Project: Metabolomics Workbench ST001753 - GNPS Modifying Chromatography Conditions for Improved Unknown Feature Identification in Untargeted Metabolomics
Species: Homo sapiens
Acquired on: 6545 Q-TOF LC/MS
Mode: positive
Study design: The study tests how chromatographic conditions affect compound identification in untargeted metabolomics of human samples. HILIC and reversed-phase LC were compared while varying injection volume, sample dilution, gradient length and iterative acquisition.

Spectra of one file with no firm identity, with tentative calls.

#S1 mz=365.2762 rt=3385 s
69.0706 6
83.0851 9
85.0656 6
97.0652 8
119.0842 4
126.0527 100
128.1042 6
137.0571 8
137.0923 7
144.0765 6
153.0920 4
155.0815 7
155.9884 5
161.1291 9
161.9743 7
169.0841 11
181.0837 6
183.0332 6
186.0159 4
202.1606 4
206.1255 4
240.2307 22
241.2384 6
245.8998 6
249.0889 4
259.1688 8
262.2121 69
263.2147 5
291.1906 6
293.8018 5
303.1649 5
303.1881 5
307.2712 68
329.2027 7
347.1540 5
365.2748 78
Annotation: [M+Na]+ of C19H38N2O3; probably Lauramidopropyl betaine, CCCCCCCCCCCC(=O)NCCC[N+](C)(C)CC(=O)[O-] or a near isomer. Class: Carboxylic acids and derivatives.
Annotated peaks: 365.2748 precursor | 307.2712 C17H36N2NaO+ | 240.2307 C15H30NO+ | 181.0837 C8H14NaO3+ | 169.0841 C7H14NaO3+ | 155.0815 C7H11N2O2+ | 137.0923 C4H13N2O3+ | 137.0571 C6H10NaO2+ | 126.0527 C4H9NNaO2+ | 97.0652 C6H9O+ | 83.0851 C6H11+ | 69.0706 C5H9+
Possible structures for C19H38N2O3 [M+Na]+ (probability): 0.86 Lauramidopropyl betaine, CCCCCCCCCCCC(=O)NCCC[N+](C)(C)CC(=O)[O-] | 0.14 other

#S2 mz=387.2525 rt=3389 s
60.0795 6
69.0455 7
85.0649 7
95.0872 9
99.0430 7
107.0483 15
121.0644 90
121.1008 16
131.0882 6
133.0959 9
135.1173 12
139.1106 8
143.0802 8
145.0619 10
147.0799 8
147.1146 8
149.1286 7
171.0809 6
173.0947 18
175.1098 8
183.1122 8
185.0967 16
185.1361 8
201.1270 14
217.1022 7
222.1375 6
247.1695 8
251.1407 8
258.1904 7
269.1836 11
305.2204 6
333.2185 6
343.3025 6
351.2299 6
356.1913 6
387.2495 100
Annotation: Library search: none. No formula scored well. Low-mass fragments fit 149.1286 C6H17N2O2+, 121.1008 C9H13+, 121.0644 C8H9O+, 85.0649 C5H9O+.

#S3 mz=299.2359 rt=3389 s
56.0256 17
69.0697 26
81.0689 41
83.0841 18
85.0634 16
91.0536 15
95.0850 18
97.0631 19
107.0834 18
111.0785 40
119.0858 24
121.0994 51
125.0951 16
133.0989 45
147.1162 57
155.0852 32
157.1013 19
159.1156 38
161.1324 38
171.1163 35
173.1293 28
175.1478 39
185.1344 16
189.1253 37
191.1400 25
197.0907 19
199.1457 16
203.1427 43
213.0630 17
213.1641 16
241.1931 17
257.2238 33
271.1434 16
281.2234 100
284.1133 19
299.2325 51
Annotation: Composition C21H31O+; not identified further.

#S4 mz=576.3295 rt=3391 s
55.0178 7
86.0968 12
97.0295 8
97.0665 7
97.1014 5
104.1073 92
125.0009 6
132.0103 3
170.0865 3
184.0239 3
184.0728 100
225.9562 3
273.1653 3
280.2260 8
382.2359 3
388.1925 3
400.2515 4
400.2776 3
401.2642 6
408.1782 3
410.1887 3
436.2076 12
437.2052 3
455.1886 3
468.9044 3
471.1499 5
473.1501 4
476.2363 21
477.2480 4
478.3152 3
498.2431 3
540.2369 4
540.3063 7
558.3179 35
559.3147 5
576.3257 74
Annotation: Tentatively the lipid LPC 20:4;O2 (C28H50NO9P, [M+H]+).
Annotated peaks: 576.3257 precursor | 558.3179 C28H49NO8P+ | 540.3063 C28H47NO7P+ | 436.2076 C19H35NO8P+ | 401.2642 C18H42O7P+ | 280.2260 C17H30NO2+ | 184.0728 C5H15NO4P+ | 104.1073 C5H14NO+ | 97.1014 C7H13+ | 86.0968 C5H12N+ | 55.0178 C3H3O+

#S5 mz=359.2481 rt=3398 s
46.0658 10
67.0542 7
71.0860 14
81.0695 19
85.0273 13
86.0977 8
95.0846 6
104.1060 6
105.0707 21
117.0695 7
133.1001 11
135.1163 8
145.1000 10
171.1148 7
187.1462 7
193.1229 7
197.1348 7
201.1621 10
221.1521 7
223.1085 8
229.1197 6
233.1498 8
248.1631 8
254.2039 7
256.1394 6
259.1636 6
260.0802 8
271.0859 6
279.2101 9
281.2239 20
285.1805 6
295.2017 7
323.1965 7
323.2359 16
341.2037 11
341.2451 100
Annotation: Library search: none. No formula scored well. Low-mass fragments fit 135.1163 C10H15+, 117.0695 C9H9+, 81.0695 C6H9+, 71.0860 C5H11+, 67.0542 C5H7+.

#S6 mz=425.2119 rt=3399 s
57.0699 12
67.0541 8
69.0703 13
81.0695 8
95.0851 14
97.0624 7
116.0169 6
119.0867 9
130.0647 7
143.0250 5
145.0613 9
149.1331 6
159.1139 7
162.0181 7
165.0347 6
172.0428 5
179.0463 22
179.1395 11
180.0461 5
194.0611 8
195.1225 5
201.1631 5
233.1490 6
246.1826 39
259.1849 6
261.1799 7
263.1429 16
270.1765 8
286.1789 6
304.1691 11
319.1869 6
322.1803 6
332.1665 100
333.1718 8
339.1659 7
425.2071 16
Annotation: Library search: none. No formula scored well. Low-mass fragments fit 130.0647 C9H8N+, 95.0851 C7H11+, 81.0695 C6H9+, 69.0703 C5H9+, 67.0541 C5H7+, 57.0699 C4H9+.

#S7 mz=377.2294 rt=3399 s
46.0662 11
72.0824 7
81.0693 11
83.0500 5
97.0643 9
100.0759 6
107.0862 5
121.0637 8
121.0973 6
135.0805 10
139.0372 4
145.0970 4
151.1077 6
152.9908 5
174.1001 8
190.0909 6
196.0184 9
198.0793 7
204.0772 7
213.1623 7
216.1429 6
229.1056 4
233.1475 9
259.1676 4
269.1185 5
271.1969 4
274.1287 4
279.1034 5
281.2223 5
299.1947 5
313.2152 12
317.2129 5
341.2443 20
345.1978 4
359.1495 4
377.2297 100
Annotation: Best ion formula, uncertain: C20H34NaO5+.

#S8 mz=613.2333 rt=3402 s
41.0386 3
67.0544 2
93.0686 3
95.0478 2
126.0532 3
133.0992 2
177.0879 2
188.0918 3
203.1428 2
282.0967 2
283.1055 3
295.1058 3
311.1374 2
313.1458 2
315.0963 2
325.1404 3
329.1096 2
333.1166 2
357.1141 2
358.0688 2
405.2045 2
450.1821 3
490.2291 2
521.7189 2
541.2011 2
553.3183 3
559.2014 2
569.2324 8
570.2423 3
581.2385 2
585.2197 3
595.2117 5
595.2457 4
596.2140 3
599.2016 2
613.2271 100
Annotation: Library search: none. No formula scored well. Precursor loses 3 H2O to 559.2014. Low-mass fragments fit 67.0544 C5H7+, 41.0386 C3H5+.

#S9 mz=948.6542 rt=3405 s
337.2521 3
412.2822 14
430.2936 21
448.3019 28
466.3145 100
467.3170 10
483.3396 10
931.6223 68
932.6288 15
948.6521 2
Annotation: [2M+NH4]+ of C26H43NO6; best candidate, uncertain: glycocholic acid, CC(CCC(=O)NCC(=O)O)C1CCC2C3C(O)CC4CC(O)CCC4(C)C3CC(O)C12C. This ion alone may not settle the call.
Annotated peaks: 948.6521 precursor | 932.6288 C52H88N2O12+• | 931.6223 C52H87N2O12+ | 466.3145 C26H44NO6+ | 430.2936 C26H40NO4+ | 412.2822 C26H38NO3+

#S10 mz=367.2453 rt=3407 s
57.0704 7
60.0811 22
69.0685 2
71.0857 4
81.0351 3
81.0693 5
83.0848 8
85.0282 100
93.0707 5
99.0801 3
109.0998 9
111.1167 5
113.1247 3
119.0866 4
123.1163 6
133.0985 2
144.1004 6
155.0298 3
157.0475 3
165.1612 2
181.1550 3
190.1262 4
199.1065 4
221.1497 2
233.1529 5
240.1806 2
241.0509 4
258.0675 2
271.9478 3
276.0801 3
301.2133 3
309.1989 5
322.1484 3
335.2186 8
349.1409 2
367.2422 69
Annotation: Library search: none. No formula scored well. Low-mass fragments fit 123.1163 C9H15+, 111.1167 C8H15+, 85.0282 C4H5O2+, 83.0848 C6H11+, 60.0811 C3H10N+, 57.0704 C4H9+.

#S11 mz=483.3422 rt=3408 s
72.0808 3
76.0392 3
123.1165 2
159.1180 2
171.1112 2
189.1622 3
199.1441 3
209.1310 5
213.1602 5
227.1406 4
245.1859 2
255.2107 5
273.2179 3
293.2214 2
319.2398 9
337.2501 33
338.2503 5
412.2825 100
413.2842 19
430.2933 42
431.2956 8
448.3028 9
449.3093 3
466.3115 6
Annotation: [M+NH4]+ of C26H43NO6; best candidate, uncertain: glycocholic acid, CC(CCC(=O)NCC(=O)O)C1CCC2C3C(O)CC4CC(O)CCC4(C)C3CC(O)C12C.
Annotated peaks: 430.2933 C26H40NO4+ | 412.2825 C26H38NO3+ | 255.2107 C19H27+ | 213.1602 C11H21N2O2+
Possible structures for C26H43NO6 [M+NH4]+ (probability): 0.68 glycocholic acid, CC(CCC(=O)NCC(=O)O)C1CCC2C3C(O)CC4CC(O)CCC4(C)C3CC(O)C12C | 0.05 glycohyocholic acid, CC(CCC(=O)NCC(=O)O)C1CCC2C3C(O)C(O)C4CC(O)CCC4(C)C3CCC12C | 0.27 other

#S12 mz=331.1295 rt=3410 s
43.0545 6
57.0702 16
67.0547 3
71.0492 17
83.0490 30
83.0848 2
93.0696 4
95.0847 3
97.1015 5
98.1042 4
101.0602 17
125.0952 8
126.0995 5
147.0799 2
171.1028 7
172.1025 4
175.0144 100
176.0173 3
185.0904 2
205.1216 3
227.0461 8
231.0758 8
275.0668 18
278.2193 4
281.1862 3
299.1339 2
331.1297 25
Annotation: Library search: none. Tentative formulas, best first: C15H24O6P+, score 0.60; C20H20NaO3+, score 0.09. The first would be C15H23O6P as [M+H]+. Under C15H24O6P+: fragment formulas: 275.0668 C11H16O6P+, 227.0461 C10H12O4P+, 175.0144 C6H8O4P+, 125.0952 C8H13O+, 101.0602 C5H9O2+, 97.1015 C7H13+, 83.0490 C5H7O+, 71.0492 C4H7O+, 57.0702 C4H9+, 43.0545 C3H7+. Precursor loses C4H8 to 275.0668.

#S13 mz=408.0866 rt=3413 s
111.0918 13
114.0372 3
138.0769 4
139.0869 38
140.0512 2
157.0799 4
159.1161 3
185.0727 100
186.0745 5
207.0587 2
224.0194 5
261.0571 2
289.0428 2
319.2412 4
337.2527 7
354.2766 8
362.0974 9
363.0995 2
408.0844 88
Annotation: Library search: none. No formula scored well. Low-mass fragments fit 139.0869 C7H11N2O+, 111.0918 C6H11N2+.

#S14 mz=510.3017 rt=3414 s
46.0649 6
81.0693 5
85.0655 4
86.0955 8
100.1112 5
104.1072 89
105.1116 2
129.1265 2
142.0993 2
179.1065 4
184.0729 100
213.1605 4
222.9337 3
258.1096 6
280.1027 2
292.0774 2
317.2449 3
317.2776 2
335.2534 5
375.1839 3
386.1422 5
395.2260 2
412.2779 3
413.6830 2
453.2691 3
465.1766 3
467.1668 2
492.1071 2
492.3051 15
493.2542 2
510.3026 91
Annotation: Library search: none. No formula scored well. Low-mass fragments fit 104.1072 C5H14NO+, 46.0649 C2H8N+.

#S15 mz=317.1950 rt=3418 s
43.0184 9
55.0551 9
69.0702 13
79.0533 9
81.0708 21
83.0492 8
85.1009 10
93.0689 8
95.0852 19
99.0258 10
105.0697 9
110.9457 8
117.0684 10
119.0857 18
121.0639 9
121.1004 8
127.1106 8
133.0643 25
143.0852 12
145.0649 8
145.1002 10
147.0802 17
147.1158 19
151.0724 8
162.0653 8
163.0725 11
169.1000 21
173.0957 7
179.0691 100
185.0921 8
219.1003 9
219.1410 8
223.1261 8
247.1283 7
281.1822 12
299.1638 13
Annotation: Best ion formula, uncertain: C16H29O6+.

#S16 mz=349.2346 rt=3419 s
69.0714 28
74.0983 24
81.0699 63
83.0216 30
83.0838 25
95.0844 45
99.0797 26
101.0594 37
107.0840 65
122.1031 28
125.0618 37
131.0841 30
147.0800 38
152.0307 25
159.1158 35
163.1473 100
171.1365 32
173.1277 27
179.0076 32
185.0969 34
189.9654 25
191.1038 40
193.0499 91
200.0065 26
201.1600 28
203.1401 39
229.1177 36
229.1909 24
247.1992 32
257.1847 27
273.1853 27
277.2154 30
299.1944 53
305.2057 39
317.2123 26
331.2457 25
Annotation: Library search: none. No formula scored well. Low-mass fragments fit 163.1473 C12H19+, 159.1158 C12H15+, 101.0594 C5H9O2+, 81.0699 C6H9+.
